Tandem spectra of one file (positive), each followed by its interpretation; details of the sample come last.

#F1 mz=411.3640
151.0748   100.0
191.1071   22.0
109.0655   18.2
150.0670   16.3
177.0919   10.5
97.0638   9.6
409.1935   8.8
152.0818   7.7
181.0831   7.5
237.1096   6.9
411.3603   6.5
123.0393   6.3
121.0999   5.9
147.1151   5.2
Low-mass fragments fit 152.0818 C7H10N3O+, 109.0655 C7H9O+. It comes off at 11.0 min.

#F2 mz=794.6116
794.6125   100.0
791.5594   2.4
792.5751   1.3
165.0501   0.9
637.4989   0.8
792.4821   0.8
The ion is C44H85NNaO9+. This ion alone may not settle the call. It comes off at 11.3 min.

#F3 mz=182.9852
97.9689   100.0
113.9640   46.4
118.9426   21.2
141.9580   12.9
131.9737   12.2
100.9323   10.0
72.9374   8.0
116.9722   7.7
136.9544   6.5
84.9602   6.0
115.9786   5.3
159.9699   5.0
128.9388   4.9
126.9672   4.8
Reads as inorganic or metal-containing ion. It comes off at 13.4 min.

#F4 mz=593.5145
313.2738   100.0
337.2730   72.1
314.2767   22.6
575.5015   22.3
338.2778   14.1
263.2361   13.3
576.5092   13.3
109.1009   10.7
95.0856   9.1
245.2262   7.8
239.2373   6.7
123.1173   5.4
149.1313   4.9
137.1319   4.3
Likely formula C37H68O5 ([M+H]+, ion C37H69O5+). It comes off at 11.2 min.

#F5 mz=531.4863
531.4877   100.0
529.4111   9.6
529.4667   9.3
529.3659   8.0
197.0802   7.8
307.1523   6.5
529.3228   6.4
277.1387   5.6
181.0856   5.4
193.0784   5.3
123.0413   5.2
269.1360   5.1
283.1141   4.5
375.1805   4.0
Tentative composition C32H64N2NaO2+. This ion alone may not settle the call. It comes off at 11.3 min.

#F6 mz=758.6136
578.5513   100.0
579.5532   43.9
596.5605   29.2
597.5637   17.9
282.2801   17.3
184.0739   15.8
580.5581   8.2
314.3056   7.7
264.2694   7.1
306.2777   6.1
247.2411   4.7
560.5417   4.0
Tentatively the lipid HexCer 37:1;O3 (C43H83NO9, [M+H]+). It comes off at 11.0 min.
Peak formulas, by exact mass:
m/z 597.5637 C41H73O2+
m/z 578.5513 C37H72NO3+
m/z 560.5417 C37H70NO2+
m/z 314.3056 C19H40NO2+
m/z 282.2801 C18H36NO+
m/z 264.2694 C18H34N+
m/z 184.0739 C9H12O4+•

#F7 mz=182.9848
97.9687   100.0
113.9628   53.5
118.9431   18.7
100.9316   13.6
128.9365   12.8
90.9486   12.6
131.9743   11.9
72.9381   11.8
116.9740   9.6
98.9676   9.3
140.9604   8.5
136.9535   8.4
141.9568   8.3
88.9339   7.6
Reads as inorganic or metal-containing ion. It comes off at 13.8 min.

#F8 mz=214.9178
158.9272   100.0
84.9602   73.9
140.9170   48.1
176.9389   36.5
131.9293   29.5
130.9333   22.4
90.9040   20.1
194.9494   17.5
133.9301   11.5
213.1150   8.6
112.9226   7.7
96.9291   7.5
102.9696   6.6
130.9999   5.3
Reads as inorganic or metal-containing ion. It comes off at 13.3 min.

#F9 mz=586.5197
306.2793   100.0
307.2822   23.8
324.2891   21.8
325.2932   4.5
Likely formula C38H67NO3 ([M+H]+, ion C38H68NO3+). Class: Fatty Acyls. It comes off at 11.5 min.
Ranked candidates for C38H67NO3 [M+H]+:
0.17 CCCCCC=CCC=CCCCCCCCC(=O)NCCOC(=O)CCCCCCCC=CCC=CCCCCC (in silico)
0.14 CCCCCC=CCC=CCCCCCCCC(=O)N(CCO)C(=O)CCCCCCCC=CCC=CCCCCC
0.69 other
Peak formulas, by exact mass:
m/z 306.2793 C20H36NO+

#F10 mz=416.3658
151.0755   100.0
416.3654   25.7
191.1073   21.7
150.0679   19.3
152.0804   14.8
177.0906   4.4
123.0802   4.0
Tentative formulas, best first: C24H51NO2P+ (55% of fragment height). It comes off at 10.9 min.

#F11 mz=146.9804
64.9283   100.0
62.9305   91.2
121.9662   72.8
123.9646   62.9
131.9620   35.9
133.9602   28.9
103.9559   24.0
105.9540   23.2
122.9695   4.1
Reads as inorganic or metal-containing ion. It comes off at 13.2 min.

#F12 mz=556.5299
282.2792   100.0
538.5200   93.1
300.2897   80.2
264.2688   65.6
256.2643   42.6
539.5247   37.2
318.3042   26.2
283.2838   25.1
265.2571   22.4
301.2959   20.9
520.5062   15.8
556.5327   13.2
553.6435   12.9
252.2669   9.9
Probably Cer 34:0;O3, C34H69NO4, as [M+H]+. It comes off at 11.1 min.
Peak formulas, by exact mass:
m/z 556.5327 precursor
m/z 538.5200 C34H68NO3+ loss of H2O
m/z 300.2897 C18H38NO2+
m/z 282.2792 C18H36NO+
m/z 264.2688 C18H34N+
m/z 256.2643 C16H34NO+

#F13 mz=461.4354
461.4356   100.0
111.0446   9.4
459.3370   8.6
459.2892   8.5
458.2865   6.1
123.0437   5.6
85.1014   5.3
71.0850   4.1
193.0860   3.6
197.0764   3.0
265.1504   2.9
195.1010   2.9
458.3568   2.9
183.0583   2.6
Tentative composition C31H57O2+. This scan alone may not settle the call. It comes off at 11.8 min.

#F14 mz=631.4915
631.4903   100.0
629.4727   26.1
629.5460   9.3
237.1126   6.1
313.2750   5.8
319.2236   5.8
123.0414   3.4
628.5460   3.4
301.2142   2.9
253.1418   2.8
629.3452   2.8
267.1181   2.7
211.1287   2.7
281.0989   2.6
The ion is C37H68NaO6+. This scan alone may not settle the call. It comes off at 10.8 min.

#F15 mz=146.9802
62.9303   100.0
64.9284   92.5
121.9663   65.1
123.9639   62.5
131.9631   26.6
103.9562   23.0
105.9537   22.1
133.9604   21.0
Reads as inorganic or metal-containing ion. It comes off at 12.7 min.

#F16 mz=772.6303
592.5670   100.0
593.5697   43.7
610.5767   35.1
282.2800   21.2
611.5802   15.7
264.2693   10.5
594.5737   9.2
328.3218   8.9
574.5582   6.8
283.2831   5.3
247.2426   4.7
Likely formula C44H85NO9 ([M+H]+, ion C44H86NO9+). Class: Sphingolipids. It comes off at 11.3 min.
Peak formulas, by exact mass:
m/z 592.5670 C38H74NO3+
m/z 574.5582 C38H72NO2+
m/z 328.3218 C20H42NO2+
m/z 282.2800 C18H36NO+
m/z 264.2693 C18H34N+
m/z 247.2426 C18H31+

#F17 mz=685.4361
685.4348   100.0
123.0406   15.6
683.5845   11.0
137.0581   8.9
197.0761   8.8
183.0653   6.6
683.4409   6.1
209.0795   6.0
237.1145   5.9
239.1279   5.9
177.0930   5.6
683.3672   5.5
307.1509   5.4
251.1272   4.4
The ion is C42H63NaO4P+. This ion alone may not settle the call. It comes off at 11.9 min.

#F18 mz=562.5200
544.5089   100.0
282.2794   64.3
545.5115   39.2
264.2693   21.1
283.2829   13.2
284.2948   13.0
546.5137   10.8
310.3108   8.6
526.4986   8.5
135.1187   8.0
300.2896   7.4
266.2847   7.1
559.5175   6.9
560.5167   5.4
Tentatively the lipid Cer 36:3;O2 (C36H67NO3, [M+H]+). It comes off at 10.8 min.
Peak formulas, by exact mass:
m/z 544.5089 C36H66NO2+ loss of H2O
m/z 526.4986 C36H64NO+ loss of 2 H2O
m/z 310.3108 C20H40NO+
m/z 300.2896 C18H38NO2+
m/z 284.2948 C18H38NO+
m/z 282.2794 C18H36NO+
m/z 266.2847 C18H36N+
m/z 264.2693 C18H34N+

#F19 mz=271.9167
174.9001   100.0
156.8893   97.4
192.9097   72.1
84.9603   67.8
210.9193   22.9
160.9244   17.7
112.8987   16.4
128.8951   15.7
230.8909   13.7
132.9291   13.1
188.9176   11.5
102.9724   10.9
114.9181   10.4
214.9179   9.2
Reads as inorganic or metal-containing ion. It comes off at 13.4 min.

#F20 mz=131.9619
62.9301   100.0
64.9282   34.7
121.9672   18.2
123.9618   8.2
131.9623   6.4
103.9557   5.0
Reads as inorganic or metal-containing ion. It comes off at 13.2 min.

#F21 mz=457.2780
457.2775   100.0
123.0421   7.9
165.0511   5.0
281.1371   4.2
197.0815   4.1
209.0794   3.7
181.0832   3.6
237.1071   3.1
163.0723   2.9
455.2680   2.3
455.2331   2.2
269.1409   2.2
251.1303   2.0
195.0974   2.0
Tentative composition C22H42NaO8+. This scan alone may not settle the call. It comes off at 11.7 min.

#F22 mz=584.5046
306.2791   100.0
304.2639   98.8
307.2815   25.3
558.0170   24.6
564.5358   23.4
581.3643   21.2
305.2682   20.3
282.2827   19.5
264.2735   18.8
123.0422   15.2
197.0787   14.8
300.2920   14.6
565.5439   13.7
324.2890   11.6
Tentatively the lipid Cer 38:5;O3 (C38H67NO4, [M+H-H2O]+). It comes off at 11.1 min.

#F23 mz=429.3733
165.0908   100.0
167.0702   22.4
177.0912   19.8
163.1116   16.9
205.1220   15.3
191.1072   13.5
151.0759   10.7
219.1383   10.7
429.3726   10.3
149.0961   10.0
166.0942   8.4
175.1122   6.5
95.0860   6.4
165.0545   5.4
Tentative composition C29H49O2+. It comes off at 10.8 min.
Ranked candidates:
0.30 Cc1c(C)c2c(c(C)c1O)C=CC(C)(CCCC(C)CCCC(C)CCCC(C)C)O2 as [M+H]+
0.07 Tocopherylquinone, CC1=C(C)C(=O)C(CCC(C)(O)CCCC(C)CCCC(C)CCCC(C)C)=C(C)C1=O as [M+H-H2O]+
0.63 other
Peak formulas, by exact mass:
m/z 429.3726 precursor
m/z 219.1383 C14H19O2+
m/z 205.1220 C13H17O2+
m/z 191.1072 C12H15O2+
m/z 177.0912 C11H13O2+
m/z 175.1122 C12H15O+
m/z 165.0908 C10H13O2+
m/z 163.1116 C11H15O+
m/z 151.0759 C9H11O2+
m/z 149.0961 C10H13O+
m/z 95.0860 C7H11+

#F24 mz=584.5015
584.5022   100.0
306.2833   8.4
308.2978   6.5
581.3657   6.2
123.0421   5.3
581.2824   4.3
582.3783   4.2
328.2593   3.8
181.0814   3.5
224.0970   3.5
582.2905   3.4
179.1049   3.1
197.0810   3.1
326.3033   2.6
Tentative composition C36H67NNaO3+. This ion alone may not settle the call. It comes off at 12.0 min.

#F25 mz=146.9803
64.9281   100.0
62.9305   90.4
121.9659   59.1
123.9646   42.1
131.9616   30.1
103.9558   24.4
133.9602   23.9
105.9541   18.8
Reads as inorganic or metal-containing ion. It comes off at 12.2 min.

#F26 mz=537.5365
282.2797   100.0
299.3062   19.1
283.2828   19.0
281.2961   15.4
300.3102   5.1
[M+H]+ of C34H68N2O2; a weak lead is N-[2-(hexadecanoylamino)ethyl]hexadecanamide, CCCCCCCCCCCCCCCC(=O)NCCNC(=O)CCCCCCCCCCCCCCC or something close to it. Class: Fatty Acyls. It comes off at 12.1 min.
Ranked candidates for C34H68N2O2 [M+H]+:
0.68 N-[2-(hexadecanoylamino)ethyl]hexadecanamide, CCCCCCCCCCCCCCCC(=O)NCCNC(=O)CCCCCCCCCCCCCCC
0.32 other
Peak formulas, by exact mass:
m/z 299.3062 C18H39N2O+
m/z 282.2797 C18H36NO+
m/z 281.2961 C18H37N2+

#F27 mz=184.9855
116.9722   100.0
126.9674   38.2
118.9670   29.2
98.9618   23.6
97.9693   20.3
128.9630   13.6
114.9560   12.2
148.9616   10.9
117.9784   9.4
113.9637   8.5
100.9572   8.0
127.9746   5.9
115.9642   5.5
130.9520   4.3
Reads as inorganic or metal-containing ion. It comes off at 13.2 min.

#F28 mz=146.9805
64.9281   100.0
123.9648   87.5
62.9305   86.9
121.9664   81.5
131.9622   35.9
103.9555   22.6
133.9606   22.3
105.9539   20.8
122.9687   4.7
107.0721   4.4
Reads as inorganic or metal-containing ion. It comes off at 11.6 min.

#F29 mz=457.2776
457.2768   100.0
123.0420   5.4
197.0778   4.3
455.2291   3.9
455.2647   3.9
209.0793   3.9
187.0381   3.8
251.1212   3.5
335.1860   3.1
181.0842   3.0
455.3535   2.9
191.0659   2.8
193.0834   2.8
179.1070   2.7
Tentative composition C22H42NaO8+. This scan alone may not settle the call. It comes off at 11.0 min.

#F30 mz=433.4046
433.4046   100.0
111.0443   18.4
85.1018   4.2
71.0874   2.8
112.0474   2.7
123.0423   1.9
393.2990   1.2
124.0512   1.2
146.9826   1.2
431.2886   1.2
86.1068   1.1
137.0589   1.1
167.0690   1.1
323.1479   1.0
Tentative formulas, best first: C29H53O2+ (25% of fragment height). Low-mass fragments fit 124.0512 C5H6N3O+, 111.0443 C6H7O2+, 85.1018 C6H13+. It comes off at 11.2 min.

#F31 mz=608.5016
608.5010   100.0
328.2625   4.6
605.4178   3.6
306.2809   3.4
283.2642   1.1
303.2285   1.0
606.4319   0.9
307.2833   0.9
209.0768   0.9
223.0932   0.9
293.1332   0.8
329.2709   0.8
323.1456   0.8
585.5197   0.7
The ion is C38H67NNaO3+. This ion alone may not settle the call. It comes off at 11.5 min.

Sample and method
Source given for the study: food metagenome
Instrument: maXis
Preparation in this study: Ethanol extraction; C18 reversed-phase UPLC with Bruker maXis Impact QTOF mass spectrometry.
Material: food
Extract: ethanol
Method: C18 RP-UPLC, Bruker maXis Impact QTOF
Title: ONR - Human Diet - QTOF
Accession: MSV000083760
